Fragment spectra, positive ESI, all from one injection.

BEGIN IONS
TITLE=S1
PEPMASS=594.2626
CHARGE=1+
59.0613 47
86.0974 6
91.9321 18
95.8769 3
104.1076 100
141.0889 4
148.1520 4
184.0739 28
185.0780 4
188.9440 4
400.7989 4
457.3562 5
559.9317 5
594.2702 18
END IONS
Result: Fragments with one fitting formula: 104.1076 C5H14NO+, 86.0974 C5H12N+, 59.0613 C2H7N2+. Eluted at 3.4 min.

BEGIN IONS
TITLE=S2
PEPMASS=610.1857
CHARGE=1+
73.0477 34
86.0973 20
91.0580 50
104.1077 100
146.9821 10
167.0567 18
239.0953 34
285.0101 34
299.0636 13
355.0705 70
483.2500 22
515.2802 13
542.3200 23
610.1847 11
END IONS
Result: Likely siloxane background ion. This scan alone may not settle the call. Estimated probability 0.93. Eluted at 3.5 min.

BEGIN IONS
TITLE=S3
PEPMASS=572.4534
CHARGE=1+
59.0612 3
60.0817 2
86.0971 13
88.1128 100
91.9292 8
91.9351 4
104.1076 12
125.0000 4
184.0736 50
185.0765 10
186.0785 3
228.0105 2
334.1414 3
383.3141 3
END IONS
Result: Fragments with one fitting formula: 104.1076 C5H14NO+, 88.1128 C5H14N+, 86.0971 C5H12N+. Eluted at 3.4 min.

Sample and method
Organism or sample type: Homo sapiens
Acquired on: Q-Exactive
Study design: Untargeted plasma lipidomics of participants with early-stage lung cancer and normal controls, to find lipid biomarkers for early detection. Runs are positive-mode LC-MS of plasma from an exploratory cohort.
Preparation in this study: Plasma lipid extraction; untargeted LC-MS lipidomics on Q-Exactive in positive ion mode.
Material: plasma
Clinical group: early-stage lung cancer
Method: positive mode LC-MS, Q-Exactive
Dataset: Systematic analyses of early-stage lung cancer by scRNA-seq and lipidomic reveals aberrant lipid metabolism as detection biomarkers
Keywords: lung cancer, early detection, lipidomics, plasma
